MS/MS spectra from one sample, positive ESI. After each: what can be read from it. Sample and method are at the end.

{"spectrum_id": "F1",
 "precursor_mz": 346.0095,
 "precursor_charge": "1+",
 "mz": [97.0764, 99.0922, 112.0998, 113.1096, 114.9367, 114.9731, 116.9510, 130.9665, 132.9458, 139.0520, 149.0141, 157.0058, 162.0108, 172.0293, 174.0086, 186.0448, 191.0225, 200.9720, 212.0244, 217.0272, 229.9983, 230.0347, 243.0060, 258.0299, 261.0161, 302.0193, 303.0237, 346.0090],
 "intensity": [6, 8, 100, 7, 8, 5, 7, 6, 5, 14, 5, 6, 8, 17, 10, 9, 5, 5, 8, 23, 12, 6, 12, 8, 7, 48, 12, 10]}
Low-mass fragments fit 99.0922 C5H11N2+, 97.0764 C5H9N2+. No confident formula. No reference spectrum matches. Elutes at 0.4 min.

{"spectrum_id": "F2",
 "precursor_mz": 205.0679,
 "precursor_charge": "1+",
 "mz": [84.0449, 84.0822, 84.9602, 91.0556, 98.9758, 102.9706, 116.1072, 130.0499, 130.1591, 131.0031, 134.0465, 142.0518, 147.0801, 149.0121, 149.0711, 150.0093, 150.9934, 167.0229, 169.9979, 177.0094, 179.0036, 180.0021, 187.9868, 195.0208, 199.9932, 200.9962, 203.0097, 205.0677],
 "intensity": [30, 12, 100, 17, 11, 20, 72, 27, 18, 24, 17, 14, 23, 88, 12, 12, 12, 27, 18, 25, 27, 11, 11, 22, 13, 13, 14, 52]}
Low-mass fragments fit 130.0499 C5H8NO3+. No confident formula. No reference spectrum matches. Elutes at 0.3 min.

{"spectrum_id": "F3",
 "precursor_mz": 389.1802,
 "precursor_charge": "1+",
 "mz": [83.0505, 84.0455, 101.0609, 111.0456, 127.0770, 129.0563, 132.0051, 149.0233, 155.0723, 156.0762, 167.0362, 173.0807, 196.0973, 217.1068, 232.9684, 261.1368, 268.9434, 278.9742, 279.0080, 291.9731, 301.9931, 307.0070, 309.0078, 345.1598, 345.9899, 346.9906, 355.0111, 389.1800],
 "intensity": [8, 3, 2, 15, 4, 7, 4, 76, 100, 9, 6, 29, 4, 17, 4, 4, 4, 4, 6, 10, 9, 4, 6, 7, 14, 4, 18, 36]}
Best ion formula, uncertain: C18H29O9+. This scan alone may not settle the call. Elutes at 0.3 min.

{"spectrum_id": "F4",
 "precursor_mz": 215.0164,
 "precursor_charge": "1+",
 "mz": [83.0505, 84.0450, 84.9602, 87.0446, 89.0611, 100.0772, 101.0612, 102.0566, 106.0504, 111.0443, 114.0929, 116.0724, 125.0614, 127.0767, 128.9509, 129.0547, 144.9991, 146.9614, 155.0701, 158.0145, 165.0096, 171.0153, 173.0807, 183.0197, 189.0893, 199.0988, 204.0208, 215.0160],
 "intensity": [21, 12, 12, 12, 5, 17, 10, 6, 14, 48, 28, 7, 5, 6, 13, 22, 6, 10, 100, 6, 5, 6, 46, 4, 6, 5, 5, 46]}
Best ion formula, uncertain: C6H8NaO7+. This spectrum alone may not be enough to confirm it. Much of the strong signal is not assigned to this ion. Elutes at 0.4 min.

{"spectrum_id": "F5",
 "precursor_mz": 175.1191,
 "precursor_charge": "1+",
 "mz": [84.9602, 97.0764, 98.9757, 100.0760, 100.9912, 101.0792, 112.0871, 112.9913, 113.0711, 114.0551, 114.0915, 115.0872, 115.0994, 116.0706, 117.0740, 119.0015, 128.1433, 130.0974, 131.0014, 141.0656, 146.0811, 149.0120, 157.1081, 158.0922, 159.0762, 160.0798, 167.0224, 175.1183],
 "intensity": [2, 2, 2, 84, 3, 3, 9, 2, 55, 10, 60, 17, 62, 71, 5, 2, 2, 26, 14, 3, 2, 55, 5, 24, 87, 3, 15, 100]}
The ion is C6H15N4O2+. Elutes at 0.3 min.

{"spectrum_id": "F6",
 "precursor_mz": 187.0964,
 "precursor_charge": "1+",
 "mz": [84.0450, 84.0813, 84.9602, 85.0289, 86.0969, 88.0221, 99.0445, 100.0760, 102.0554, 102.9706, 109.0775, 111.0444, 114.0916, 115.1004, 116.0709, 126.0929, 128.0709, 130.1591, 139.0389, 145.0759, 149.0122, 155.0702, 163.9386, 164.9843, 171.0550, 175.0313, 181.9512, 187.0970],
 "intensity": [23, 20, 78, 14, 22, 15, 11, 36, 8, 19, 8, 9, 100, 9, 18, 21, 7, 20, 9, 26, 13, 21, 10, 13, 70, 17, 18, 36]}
Low-mass fragments fit 145.0759 C9H9N2+, 128.0709 C6H10NO2+, 116.0709 C5H10NO2+, 114.0916 C6H12NO+, 111.0444 C6H7O2+, 99.0445 C5H7O2+, 85.0289 C4H5O2+, 84.0813 C5H10N+. Often a marker: 84.0813 (lysine or pipecolate immonium); isomers are possible. No confident formula. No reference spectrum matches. Elutes at 0.3 min.

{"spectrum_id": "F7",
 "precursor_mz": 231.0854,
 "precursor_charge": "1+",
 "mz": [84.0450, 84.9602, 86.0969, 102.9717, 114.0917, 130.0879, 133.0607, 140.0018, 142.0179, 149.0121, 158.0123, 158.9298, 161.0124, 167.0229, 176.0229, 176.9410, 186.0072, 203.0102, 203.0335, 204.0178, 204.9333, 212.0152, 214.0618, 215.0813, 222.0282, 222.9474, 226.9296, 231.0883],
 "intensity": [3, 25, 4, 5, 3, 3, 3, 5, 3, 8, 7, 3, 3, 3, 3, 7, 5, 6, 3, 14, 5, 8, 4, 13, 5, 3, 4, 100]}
Low-mass fragments fit 84.0450 C4H6NO+. No confident formula. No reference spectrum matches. Elutes at 0.3 min.

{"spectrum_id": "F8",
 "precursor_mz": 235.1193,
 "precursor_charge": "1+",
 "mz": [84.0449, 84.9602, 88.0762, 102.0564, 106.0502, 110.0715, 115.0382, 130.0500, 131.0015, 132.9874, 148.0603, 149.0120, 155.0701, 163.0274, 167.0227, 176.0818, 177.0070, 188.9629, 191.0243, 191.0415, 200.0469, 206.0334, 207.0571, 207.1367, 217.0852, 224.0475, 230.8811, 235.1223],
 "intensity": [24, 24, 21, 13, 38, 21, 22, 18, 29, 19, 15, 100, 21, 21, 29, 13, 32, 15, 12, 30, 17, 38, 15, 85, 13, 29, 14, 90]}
Low-mass fragments fit 110.0715 C5H8N3+, 88.0762 C4H10NO+, 84.0449 C4H6NO+. Often a marker: 110.0715 (histidine immonium), 84.0449 (glutamate or glutamine fragment); isomers are possible. No confident formula. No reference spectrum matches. Elutes at 0.3 min.

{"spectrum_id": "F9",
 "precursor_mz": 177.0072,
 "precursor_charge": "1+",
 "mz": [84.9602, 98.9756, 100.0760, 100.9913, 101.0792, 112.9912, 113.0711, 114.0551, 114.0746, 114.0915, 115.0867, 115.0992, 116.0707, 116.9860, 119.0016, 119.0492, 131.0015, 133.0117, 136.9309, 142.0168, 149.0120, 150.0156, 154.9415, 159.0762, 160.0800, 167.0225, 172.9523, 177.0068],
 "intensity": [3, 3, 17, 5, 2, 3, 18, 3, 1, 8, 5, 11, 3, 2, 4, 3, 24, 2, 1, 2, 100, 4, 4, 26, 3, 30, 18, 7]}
Reads as metal adduct ion. Elutes at 0.3 min.

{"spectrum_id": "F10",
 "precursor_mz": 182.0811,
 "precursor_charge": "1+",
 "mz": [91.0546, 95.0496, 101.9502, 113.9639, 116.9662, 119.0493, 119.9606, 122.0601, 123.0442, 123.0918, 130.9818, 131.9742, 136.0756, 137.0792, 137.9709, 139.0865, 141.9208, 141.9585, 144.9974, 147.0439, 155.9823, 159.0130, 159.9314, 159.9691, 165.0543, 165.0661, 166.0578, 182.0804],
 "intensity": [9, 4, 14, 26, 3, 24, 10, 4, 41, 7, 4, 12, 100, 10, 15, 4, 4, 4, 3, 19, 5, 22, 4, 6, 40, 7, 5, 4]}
Precursor loses NH3 to 165.0543, H2O + NH3 to 147.0439, CH2O2 to 136.0756. Tentative formulas, best first: C9H12NO3+ 0.89. If right, neutral C9H11NO3, [M+H]+. Assuming C9H12NO3+: fragments: 165.0543 C9H9O3+, 147.0439 C9H7O2+, 136.0756 C8H10NO+, 123.0442 C7H7O2+, 122.0601 C7H8NO+, 119.0493 C8H7O+, 95.0496 C6H7O+, 91.0546 C7H7+. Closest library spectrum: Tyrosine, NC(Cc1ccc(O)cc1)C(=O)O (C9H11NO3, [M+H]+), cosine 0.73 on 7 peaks; too weak to name it. Elutes at 0.3 min.

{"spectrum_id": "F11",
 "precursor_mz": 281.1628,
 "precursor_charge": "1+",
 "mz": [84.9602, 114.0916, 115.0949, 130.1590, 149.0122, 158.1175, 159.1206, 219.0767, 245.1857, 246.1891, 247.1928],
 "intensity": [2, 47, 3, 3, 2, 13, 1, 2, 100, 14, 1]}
Precursor loses HCl to 245.1857. Low-mass fragments fit 114.0916 C6H12NO+. No confident formula. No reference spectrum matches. Elutes at 0.4 min.

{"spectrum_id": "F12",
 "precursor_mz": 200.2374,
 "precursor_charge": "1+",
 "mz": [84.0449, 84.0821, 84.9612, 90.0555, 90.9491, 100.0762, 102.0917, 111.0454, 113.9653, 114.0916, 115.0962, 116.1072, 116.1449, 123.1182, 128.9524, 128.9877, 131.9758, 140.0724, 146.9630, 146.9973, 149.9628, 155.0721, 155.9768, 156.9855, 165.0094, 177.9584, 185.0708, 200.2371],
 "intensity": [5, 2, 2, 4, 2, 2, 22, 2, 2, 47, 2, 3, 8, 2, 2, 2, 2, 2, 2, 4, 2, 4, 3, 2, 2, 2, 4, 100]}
Best ion formula, uncertain: C13H30N+. Elutes at 0.4 min.

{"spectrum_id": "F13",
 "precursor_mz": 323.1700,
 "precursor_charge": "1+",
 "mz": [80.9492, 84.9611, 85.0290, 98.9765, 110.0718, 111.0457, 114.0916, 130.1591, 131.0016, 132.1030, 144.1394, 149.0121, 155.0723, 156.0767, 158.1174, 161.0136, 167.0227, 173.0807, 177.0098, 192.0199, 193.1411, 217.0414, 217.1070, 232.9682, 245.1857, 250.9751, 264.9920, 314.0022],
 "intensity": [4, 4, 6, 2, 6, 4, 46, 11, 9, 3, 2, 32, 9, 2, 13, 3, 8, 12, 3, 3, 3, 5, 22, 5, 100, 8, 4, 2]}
Best ion formula, uncertain: C14H27O8+. This scan alone may not settle the call. Much of the strong signal is not assigned to this ion. Elutes at 0.3 min.

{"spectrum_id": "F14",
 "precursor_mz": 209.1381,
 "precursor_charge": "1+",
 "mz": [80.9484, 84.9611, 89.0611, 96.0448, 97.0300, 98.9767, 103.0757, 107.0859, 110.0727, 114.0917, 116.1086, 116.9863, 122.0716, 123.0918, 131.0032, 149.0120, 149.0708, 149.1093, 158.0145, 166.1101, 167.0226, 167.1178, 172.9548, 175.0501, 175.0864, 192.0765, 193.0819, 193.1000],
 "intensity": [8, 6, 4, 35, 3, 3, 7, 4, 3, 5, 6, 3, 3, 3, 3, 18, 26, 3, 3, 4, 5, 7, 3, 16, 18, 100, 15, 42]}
The ion is C9H21O5+. This scan alone may not settle the call. Much of the strong signal is not assigned to this ion. Elutes at 0.3 min.

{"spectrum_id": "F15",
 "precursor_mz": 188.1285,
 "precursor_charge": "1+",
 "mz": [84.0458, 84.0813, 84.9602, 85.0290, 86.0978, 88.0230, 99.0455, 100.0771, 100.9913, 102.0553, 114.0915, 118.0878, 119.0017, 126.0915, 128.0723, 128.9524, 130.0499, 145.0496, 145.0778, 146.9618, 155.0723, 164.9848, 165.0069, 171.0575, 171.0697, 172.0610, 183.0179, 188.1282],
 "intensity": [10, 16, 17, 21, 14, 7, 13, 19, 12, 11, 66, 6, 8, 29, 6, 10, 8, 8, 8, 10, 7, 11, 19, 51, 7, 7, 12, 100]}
The ion is C9H18NO3+. This scan alone may not settle the call. Elutes at 0.4 min.

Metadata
Source: Homo sapiens
Mass spectrometer: Q Exactive
Preparation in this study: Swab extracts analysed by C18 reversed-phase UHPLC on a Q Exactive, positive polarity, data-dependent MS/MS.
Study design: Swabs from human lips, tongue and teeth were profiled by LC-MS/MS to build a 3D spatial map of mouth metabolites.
Material: mouth swab
Method: C18 RP-UHPLC, Q Exactive, positive mode
Data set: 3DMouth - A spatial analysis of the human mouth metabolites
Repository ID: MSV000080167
